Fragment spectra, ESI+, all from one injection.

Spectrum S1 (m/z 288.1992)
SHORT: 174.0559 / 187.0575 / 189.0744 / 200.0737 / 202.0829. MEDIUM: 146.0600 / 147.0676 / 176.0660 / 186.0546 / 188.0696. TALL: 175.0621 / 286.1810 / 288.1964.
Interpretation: Likely calcium adduct ion: CaC17H30N+. Retention 285 s.

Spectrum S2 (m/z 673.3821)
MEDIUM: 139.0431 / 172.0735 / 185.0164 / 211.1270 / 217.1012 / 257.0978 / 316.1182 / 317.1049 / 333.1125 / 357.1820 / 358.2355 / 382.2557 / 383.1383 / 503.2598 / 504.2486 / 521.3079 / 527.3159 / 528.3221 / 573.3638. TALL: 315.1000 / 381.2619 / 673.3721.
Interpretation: Tentatively Rha-Rha-C10-C10, CCCCCCCC(CC(=O)O)OC(=O)CC(CCCCCCC)OC1OC(C)C(O)C(O)C1OC1OC(C)C(O)C(O)C1O or a related isomer (C32H58O13, [M+Na]+). Retention 283 s.
Fragment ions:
- 527.3159 = C26H48NaO9+
- 673.3721 = C32H58NaO13+ precursor
Structure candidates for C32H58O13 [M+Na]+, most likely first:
- Rha-Rha-C10-C10, CCCCCCCC(CC(=O)O)OC(=O)CC(CCCCCCC)OC1OC(C)C(O)C(O)C1OC1OC(C)C(O)C(O)C1O 0.60
- CCCCCCCC(CC(=O)O)OC(=O)CC(CCCCCCC)OC1OC(C)C(O)C(OC2OC(C)C(O)C(O)C2O)C1O 0.06
- CCCCCCCC(CC(=O)O)OC(=O)CC(CCCCCCC)OC1(OC2OC(C)C(O)C(O)C2O)COC(C)C(O)C1O 0.05
- CCCCCC(C)C(CC(=O)O)OC(=O)CC(OC1OC(C)C(O)C(O)C1OC1OC(C)C(O)C(O)C1O)C(C)CCCCC 0.04
- something else 0.25

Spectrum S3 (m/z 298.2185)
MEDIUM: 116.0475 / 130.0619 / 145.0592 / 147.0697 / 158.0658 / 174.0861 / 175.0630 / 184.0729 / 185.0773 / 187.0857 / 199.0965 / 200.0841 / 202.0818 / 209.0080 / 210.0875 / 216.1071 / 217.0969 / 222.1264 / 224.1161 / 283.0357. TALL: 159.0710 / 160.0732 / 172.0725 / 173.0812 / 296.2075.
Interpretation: Ion formula probably C20H28NO+. A better scan would help confirm this. Some main peaks are unassigned, so the spectrum may be mixed. Retention 266 s.

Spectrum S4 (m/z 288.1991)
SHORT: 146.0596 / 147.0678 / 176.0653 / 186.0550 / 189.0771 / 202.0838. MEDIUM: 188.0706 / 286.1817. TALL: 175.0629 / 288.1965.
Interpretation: Likely magnesium adduct ion: MgC14H29N2ONa+. Retention 287 s.

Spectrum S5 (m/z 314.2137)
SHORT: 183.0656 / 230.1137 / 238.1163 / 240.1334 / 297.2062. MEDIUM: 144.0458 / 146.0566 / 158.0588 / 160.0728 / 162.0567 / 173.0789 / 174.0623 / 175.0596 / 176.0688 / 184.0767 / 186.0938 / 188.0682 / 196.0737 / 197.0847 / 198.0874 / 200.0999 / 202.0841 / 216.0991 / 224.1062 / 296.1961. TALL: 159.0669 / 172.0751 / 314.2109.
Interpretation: C20H28NO2+; most likely C20H27NO2 as [M+H]+. No structure assigned. Class: Quinolines and derivatives. Retention 281 s.
Fragment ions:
- 144.0458 = C9H6NO+
- 158.0588 = C10H8NO+
- 162.0567 = C9H8NO2+
- 172.0751 = C11H10NO+
- 176.0688 = C10H10NO2+
- 184.0767 = C12H10NO+
- 202.0841 = C12H12NO2+
- 314.2109 = C20H28NO2+ precursor
Structure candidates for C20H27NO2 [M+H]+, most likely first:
- 2-((Z)-undec-4'-enyl)-4-hydroxyquinoline N-oxide, CCCCCCC=CCCCc1cc(O)c2ccccc2[n+]1[O-] 0.30
- something else 0.70

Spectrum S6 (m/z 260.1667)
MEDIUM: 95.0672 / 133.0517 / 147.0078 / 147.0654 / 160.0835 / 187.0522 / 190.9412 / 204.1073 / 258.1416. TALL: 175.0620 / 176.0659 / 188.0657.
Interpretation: Ion formula probably C16H22NO2+. A better scan would help confirm this. Retention 288 s.

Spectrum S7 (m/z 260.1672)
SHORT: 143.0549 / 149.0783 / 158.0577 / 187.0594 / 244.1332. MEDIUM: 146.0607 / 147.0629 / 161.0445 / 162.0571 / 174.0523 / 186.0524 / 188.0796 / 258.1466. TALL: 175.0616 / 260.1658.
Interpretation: Ion formula probably C16H22NO2+. A better scan would help confirm this. Retention 285 s.

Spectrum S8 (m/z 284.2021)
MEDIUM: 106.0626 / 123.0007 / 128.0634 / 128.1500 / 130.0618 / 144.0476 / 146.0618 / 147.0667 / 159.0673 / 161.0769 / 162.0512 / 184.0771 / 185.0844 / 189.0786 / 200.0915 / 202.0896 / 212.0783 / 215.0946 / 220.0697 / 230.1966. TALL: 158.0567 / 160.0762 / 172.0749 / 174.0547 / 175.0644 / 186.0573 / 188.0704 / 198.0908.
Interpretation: Likely calcium adduct ion: CaC13H30N3O+. Retention 275 s.

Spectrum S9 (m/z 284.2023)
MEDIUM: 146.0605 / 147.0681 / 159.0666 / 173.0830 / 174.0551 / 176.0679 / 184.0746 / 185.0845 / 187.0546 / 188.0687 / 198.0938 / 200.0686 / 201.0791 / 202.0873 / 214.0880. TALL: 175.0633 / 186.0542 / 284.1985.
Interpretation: Ion formula probably C19H26NO+. A better scan would help confirm this. Some main peaks are unassigned, so the spectrum may be mixed. Retention 288 s.

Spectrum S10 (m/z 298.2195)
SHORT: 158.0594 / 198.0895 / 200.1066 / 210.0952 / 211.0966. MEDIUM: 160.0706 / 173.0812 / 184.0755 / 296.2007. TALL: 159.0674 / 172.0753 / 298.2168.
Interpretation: Tentatively CCCCCCCCC=CCc1cc(=O)c2ccccc2[nH]1 or a related isomer (C20H27NO, [M+H]+). Class: Quinolines and derivatives. Retention 285 s.
Fragment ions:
- 158.0594 = C10H8NO+
- 172.0753 = C11H10NO+
- 184.0755 = C12H10NO+
- 198.0895 = C13H12NO+
- 200.1066 = C13H14NO+ (loss of C7H14)
- 298.2168 = C20H28NO+ precursor
Structure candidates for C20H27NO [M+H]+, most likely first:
- CCCCCCCCC=CCc1cc(=O)c2ccccc2[nH]1 0.51
- 2-[(E)-dec-1-enyl]-1-methylquinolin-4-one, CCCCCCCCC=Cc1cc(=O)c2ccccc2n1C 0.06
- 2-octyl-1-prop-1-enylquinolin-4-one, CC=Cn1c(CCCCCCCC)cc(=O)c2ccccc21 0.04
- something else 0.39

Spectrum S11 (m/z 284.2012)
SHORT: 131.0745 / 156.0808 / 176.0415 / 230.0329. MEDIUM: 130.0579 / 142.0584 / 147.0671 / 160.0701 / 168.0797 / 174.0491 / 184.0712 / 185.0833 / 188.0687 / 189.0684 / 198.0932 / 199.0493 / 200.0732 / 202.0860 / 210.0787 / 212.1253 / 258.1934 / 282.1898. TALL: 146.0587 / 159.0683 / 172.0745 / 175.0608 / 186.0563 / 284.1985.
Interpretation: Likely calcium adduct ion: CaC13H30N3O+. Retention 277 s.

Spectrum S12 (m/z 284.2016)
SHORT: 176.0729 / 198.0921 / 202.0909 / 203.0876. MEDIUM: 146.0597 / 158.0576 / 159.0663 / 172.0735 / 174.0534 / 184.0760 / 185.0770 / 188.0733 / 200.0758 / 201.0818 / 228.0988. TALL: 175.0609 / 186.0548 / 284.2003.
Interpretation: Likely calcium adduct ion: CaC13H30N3O+. Retention 283 s.

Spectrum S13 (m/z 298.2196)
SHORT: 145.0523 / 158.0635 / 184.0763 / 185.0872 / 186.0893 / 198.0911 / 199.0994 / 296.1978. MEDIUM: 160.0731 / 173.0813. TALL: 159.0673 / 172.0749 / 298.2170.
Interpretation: Tentatively CCCCCCCCC=CCc1cc(=O)c2ccccc2[nH]1 or a related isomer (C20H27NO, [M+H]+). Retention 287 s.
Fragment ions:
- 172.0749 = C11H10NO+
- 184.0763 = C12H10NO+
- 186.0893 = C12H12NO+
- 198.0911 = C13H12NO+
- 298.2170 = C20H28NO+ precursor
Structure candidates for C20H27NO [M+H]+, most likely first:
- CCCCCCCCC=CCc1cc(=O)c2ccccc2[nH]1 0.53
- 2-[(E)-dec-1-enyl]-1-methylquinolin-4-one, CCCCCCCCC=Cc1cc(=O)c2ccccc2n1C 0.06
- 2-octyl-1-prop-1-enylquinolin-4-one, CC=Cn1c(CCCCCCCC)cc(=O)c2ccccc21 0.04
- something else 0.37

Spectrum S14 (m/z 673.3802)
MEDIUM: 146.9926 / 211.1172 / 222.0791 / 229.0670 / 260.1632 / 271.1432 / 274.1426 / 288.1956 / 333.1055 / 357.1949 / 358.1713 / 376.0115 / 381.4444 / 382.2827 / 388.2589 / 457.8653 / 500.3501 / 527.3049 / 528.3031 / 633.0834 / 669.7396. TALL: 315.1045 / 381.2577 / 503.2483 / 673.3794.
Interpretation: Tentatively Rha-Rha-C10-C10, CCCCCCCC(CC(=O)O)OC(=O)CC(CCCCCCC)OC1OC(C)C(O)C(O)C1OC1OC(C)C(O)C(O)C1O or a related isomer (C32H58O13, [M+Na]+). Class: Fatty Acyls. A better scan would help confirm this. Retention 281 s.
Fragment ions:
- 146.9926 = C4H3O6+
- 211.1172 = C8H19O6+
- 333.1055 = C10H21O12+
- 357.1949 = C18H29O7+
- 381.2577 = C20H38NaO5+
- 527.3049 = C24H47O12+
- 673.3794 = C32H58NaO13+ precursor
Structure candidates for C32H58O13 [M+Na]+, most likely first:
- Rha-Rha-C10-C10, CCCCCCCC(CC(=O)O)OC(=O)CC(CCCCCCC)OC1OC(C)C(O)C(O)C1OC1OC(C)C(O)C(O)C1O 0.61
- CCCCCCCC(CC(=O)O)OC(=O)CC(CCCCCCC)OC1OC(C)C(O)C(OC2OC(C)C(O)C(O)C2O)C1O 0.05
- CCCCCCCC(CC(=O)O)OC(=O)CC(CCCCCCC)OC1(OC2OC(C)C(O)C(O)C2O)COC(C)C(O)C1O 0.05
- CCCCCC(C)C(CC(=O)O)OC(=O)CC(OC1OC(C)C(O)C(O)C1OC1OC(C)C(O)C(O)C1O)C(C)CCCCC 0.04
- something else 0.25

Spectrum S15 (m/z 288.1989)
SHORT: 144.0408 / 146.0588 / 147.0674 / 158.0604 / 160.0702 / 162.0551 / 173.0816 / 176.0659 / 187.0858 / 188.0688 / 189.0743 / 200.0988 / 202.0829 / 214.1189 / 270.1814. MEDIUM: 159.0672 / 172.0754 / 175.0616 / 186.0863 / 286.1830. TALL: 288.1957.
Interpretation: Composition C18H26NO2+; not identified further. Class: Quinolines and derivatives. A better scan would help confirm this. Retention 275 s.
Fragment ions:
- 146.0588 = C9H8NO+
- 158.0604 = C10H8NO+
- 162.0551 = C9H8NO2+
- 172.0754 = C11H10NO+
- 188.0688 = C11H10NO2+
- 288.1957 = C18H26NO2+ precursor

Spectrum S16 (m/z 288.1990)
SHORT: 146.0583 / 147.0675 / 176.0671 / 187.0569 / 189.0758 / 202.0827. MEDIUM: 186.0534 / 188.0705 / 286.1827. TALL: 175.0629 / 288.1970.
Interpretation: Likely magnesium adduct ion: MgC14H29N2ONa+. Retention 289 s.

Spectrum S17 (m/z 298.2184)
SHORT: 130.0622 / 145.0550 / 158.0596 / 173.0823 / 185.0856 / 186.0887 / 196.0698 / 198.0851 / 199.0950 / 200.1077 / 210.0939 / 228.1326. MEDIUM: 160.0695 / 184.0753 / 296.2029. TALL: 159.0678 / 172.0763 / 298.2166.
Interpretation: Tentatively CCCCCCCCC=CCc1cc(=O)c2ccccc2[nH]1 or a related isomer (C20H27NO, [M+H]+). Class: Quinolines and derivatives. Retention 279 s.
Fragment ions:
- 158.0596 = C10H8NO+
- 172.0763 = C11H10NO+
- 184.0753 = C12H10NO+
- 200.1077 = C13H14NO+ (loss of C7H14)
- 298.2166 = C20H28NO+ precursor
Structure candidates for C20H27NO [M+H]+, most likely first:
- CCCCCCCCC=CCc1cc(=O)c2ccccc2[nH]1 0.51
- 2-[(E)-dec-1-enyl]-1-methylquinolin-4-one, CCCCCCCCC=Cc1cc(=O)c2ccccc2n1C 0.06
- 2-octyl-1-prop-1-enylquinolin-4-one, CC=Cn1c(CCCCCCCC)cc(=O)c2ccccc21 0.04
- something else 0.39

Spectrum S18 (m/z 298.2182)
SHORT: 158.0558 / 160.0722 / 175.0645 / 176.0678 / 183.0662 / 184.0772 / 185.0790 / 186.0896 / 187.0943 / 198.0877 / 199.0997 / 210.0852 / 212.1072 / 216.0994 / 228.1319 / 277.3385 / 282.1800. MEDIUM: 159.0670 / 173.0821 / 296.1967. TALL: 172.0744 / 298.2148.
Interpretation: Tentatively CCCCCCCCC=CCc1cc(=O)c2ccccc2[nH]1 or a related isomer (C20H27NO, [M+H]+). Retention 275 s.
Fragment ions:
- 172.0744 = C11H10NO+
- 184.0772 = C12H10NO+
- 186.0896 = C12H12NO+
- 212.1072 = C14H14NO+ (loss of C6H14)
- 298.2148 = C20H28NO+ precursor
Structure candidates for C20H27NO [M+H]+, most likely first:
- CCCCCCCCC=CCc1cc(=O)c2ccccc2[nH]1 0.50
- 2-[(E)-dec-1-enyl]-1-methylquinolin-4-one, CCCCCCCCC=Cc1cc(=O)c2ccccc2n1C 0.06
- 2-octyl-1-prop-1-enylquinolin-4-one, CC=Cn1c(CCCCCCCC)cc(=O)c2ccccc21 0.04
- something else 0.40

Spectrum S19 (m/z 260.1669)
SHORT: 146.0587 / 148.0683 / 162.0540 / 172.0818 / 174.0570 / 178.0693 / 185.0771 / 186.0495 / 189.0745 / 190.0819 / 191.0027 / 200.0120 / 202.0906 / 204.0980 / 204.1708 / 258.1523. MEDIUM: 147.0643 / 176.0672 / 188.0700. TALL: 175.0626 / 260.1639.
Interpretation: [M+H]+ of C16H21NO2; best candidate, uncertain: 2-heptyl-3-hydroxy-4(1H)-Quinolone, CCCCCCCc1nc2ccccc2c(O)c1O. Retention 283 s.
Fragment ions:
- 146.0587 = C9H8NO+
- 162.0540 = C9H8NO2+ (loss of C7H14)
- 174.0570 = C10H8NO2+ (loss of C6H14)
- 188.0700 = C11H10NO2+ (loss of C5H12)
- 260.1639 = C16H22NO2+ precursor
Structure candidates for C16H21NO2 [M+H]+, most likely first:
- 2-heptyl-3-hydroxy-4(1H)-Quinolone, CCCCCCCc1nc2ccccc2c(O)c1O 0.67
- something else 0.33

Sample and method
Sample origin: Pseudomonas aeruginosa
MS platform: microTOF LC
Preparation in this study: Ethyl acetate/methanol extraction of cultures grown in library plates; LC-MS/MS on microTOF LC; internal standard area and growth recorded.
Strain: PA14
Extract: ethyl acetate/methanol
Genotype: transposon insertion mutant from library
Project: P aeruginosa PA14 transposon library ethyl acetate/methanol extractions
Keywords: proteomics
